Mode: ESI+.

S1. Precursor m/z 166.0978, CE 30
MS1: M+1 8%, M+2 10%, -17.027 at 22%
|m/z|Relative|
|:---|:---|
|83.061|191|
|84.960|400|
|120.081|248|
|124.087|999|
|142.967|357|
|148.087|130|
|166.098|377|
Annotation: C8H12N3O+; most likely C8H11N3O as [M+H]+. No structure assigned. Confidence 0.84. Eluted at 293 s.
Annotated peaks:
83.061 C4H7N2+
124.087 C6H10N3+
148.087 C8H10N3+
166.098 precursor

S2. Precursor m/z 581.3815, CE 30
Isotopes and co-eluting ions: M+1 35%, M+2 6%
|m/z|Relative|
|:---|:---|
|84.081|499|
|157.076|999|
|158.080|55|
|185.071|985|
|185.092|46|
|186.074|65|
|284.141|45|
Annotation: Small ions: 157.076 C10H9N2+, 84.081 C5H10N+. Tentative formulas, best first: C32H49N6O4+ 0.11. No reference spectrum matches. Eluted at 297 s.

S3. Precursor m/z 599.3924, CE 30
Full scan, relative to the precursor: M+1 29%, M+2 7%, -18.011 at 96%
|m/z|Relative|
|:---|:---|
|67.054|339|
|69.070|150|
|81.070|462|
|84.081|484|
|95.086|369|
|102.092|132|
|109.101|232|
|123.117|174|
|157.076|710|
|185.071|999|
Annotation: Small ions: 157.076 C10H9N2+, 123.117 C9H15+, 109.101 C8H13+, 102.092 C5H12NO+, 95.086 C7H11+, 84.081 C5H10N+, 81.070 C6H9+, 69.070 C5H9+, 67.054 C5H7+. Formula: undetermined. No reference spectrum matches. Eluted at 298 s.

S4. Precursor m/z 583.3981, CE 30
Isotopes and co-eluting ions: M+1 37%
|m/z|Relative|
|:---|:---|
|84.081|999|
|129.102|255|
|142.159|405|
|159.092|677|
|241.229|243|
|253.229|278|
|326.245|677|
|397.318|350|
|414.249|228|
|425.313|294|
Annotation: Small ions: 159.092 C10H11N2+, 142.159 C9H20N+, 129.102 C6H13N2O+, 84.081 C5H10N+. Formula: undetermined. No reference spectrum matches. Eluted at 302 s.

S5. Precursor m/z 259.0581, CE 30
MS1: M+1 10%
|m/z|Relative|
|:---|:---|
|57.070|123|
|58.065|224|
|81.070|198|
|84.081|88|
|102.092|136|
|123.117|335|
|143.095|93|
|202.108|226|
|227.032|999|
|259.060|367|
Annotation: Precursor loses CH4O to 227.032. Small ions: 102.092 C5H12NO+, 84.081 C5H10N+, 81.070 C6H9+, 58.065 C3H8N+, 57.070 C4H9+. Formula: undetermined. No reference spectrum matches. Eluted at 302 s.

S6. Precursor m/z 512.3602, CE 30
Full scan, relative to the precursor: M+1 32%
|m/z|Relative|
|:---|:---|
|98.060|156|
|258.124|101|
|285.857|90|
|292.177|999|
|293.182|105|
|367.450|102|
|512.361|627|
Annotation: Small ions: 98.060 C5H8NO+. Formula: undetermined. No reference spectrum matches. Eluted at 302 s.

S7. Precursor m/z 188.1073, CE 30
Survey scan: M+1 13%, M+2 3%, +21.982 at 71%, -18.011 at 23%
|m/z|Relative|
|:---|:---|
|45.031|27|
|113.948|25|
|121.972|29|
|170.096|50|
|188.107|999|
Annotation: Ion formula probably C12H14NO+. Eluted at 305 s.

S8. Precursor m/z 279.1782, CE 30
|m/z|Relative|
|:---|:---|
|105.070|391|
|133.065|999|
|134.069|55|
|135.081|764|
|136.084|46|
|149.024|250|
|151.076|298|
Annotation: Small ions: 135.081 C9H11O+, 105.070 C8H9+. Formula: undetermined. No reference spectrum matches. The spectrum may be mixed. Eluted at 315 s.

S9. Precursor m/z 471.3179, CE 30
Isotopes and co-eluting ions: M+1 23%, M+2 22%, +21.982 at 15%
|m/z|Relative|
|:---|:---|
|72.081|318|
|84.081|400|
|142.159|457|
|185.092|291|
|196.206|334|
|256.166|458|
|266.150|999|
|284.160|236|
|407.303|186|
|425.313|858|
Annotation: Precursor loses CH2O2 to 425.313, CH2O2 + H2O to 407.303. Small ions: 142.159 C9H20N+, 84.081 C5H10N+, 72.081 C4H10N+. Tentative formulas, best first: C23H43N4O6+ 0.38. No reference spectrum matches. Eluted at 315 s.

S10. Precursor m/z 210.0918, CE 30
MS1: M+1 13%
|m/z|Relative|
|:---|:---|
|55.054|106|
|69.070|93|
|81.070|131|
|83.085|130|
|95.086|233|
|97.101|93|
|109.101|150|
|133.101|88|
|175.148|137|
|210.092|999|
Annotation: Small ions: 133.101 C10H13+, 69.070 C5H9+, 55.054 C4H7+. Formula: undetermined. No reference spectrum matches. Eluted at 321 s.

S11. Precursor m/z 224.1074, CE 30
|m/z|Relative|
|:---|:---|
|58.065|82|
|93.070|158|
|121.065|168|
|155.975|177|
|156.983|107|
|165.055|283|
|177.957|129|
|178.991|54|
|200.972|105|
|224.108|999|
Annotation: Small ions: 58.065 C3H8N+. Formula: undetermined. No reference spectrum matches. The spectrum may be mixed. Eluted at 324 s.

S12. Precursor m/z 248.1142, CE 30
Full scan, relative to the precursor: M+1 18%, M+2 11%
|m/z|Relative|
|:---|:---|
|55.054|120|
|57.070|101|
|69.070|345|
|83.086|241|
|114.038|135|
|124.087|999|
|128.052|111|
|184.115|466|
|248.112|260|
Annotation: Small ions: 124.087 C6H10N3+, 83.086 C6H11+, 69.070 C5H9+, 57.070 C4H9+, 55.054 C4H7+. Formula: undetermined. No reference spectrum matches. Eluted at 339 s.

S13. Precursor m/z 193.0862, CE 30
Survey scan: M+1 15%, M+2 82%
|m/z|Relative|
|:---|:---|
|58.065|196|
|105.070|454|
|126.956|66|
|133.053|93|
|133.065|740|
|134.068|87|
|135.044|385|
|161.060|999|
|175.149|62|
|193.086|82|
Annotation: Likely Sinapyl alcohol, COc1cc(C=CCO)cc(OC)c1O or a close isomer (C11H14O4, [M+H-H2O]+). Likely class: Phenols. Confidence 0.73. Eluted at 345 s.
Annotated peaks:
105.070 C8H9+
133.065 C9H9O+
135.044 C8H7O2+
161.060 C10H9O2+
193.086 precursor
Possible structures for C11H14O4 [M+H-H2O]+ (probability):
Sinapyl alcohol, COc1cc(C=CCO)cc(OC)c1O: 35%
not listed: 65%

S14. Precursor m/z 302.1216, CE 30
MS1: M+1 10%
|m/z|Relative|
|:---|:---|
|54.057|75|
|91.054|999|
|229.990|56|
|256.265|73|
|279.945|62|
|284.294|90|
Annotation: Small ions: 91.054 C7H7+. Tentative formulas, best first: C17H20NO2S+ 0.16. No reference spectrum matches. Eluted at 349 s.

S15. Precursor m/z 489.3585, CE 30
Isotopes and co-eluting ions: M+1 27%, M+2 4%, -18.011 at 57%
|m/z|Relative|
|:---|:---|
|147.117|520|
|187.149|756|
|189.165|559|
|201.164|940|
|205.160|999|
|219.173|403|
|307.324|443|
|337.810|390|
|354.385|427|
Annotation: Ion formula probably C30H49O5+. Another ion of the same compound would help confirm this. Confidence 0.83. Eluted at 350 s.
Annotated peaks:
147.117 C11H15+
187.149 C14H19+
189.165 C14H21+
201.164 C15H21+
205.160 C14H21O+

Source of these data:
Sample origin: Staphylococcus xylosus
Mass spectrometer: Thermo Orbitrap Exploris 120
Study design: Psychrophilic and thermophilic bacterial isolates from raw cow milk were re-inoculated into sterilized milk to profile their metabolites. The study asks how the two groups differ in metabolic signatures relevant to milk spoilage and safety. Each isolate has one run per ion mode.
This injection: material: sterilized milk culture; method: positive ion mode; strain: isolate E63; group: psychrophile; treatment: psychrophilic isolate inoculated, 6.5 C for 10 days
Project: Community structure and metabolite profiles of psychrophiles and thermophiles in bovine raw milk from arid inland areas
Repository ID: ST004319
